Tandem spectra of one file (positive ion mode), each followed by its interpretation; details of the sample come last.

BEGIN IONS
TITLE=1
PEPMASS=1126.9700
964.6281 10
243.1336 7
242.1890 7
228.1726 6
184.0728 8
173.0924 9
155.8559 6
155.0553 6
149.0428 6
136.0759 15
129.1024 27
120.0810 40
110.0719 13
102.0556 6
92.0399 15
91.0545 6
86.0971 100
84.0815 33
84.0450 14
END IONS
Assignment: By mass alone: 173.0924 C7H13N2O3+, 136.0759 C8H10NO+, 102.0556 C4H8NO2+, 91.0545 C7H7+, 86.0971 C5H12N+, 84.0815 C5H10N+, 84.0450 C4H6NO+. Eluted at 663 s.

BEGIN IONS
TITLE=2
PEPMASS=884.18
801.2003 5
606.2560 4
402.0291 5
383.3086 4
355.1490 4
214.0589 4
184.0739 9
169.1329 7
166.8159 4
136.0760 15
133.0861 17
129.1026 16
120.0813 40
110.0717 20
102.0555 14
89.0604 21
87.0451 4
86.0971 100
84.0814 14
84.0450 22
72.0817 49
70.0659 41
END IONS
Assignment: By mass alone: 136.0760 C8H10NO+, 110.0717 C5H8N3+, 102.0555 C4H8NO2+, 89.0604 C4H9O2+, 86.0971 C5H12N+, 84.0814 C5H10N+, 84.0450 C4H6NO+, 72.0817 C4H10N+, 70.0659 C4H8N+. Eluted at 664 s.

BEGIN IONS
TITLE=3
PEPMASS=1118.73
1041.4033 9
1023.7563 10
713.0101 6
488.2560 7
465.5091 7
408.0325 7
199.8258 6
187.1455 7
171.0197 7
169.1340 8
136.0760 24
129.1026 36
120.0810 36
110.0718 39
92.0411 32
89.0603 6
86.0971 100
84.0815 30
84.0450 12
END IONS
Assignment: By mass alone: 169.1340 C9H17N2O+, 136.0760 C8H10NO+, 89.0603 C4H9O2+, 86.0971 C5H12N+, 84.0815 C5H10N+, 84.0450 C4H6NO+. Eluted at 664 s.

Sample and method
Sample origin: Nostoc punctiforme
Mass spectrometer: Q Exactive
Preparation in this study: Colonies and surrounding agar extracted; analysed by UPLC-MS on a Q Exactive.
Run details: strain: ATCC 29133 (PCC 73102); genotype: pks2 knockout
Study: Nostoc punctiforme ATCC 29133
Repository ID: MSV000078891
